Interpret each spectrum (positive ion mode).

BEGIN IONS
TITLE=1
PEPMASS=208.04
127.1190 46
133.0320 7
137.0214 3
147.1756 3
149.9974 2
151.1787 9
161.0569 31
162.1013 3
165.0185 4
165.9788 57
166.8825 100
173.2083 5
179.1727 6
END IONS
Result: Reads as inorganic or metal-containing ion. This scan alone may not settle the call. Elutes at 1153 s.

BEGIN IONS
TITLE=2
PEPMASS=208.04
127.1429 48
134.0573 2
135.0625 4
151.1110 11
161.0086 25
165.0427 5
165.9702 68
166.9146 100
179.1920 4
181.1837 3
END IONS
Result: Reads as inorganic or metal-containing ion. This scan alone may not settle the call. Elutes at 1154 s.

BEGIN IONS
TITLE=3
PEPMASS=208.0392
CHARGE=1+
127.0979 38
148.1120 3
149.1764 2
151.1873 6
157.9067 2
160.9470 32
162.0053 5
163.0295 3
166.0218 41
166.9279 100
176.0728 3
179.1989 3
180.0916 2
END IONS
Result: Reads as inorganic or metal-containing ion. This scan alone may not settle the call. Elutes at 1155 s.

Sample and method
Organism or sample type: Thalassiosira pseudonana
MS platform: Thermo Scientific LTQ FT Ultra
Preparation in this study: Extracts reconstituted in 90:10 water:acetonitrile; reverse-phase Synergi Fusion-RP column; LTQ FT Ultra, ESI positive, m/z 100-1000.
Extract: 90:10 water:acetonitrile
Method: reverse phase LC, LTQ FT Ultra, ESI positive
Title: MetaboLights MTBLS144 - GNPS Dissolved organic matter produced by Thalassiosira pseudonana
Tags: Thalassiosira pseudonana
Accession: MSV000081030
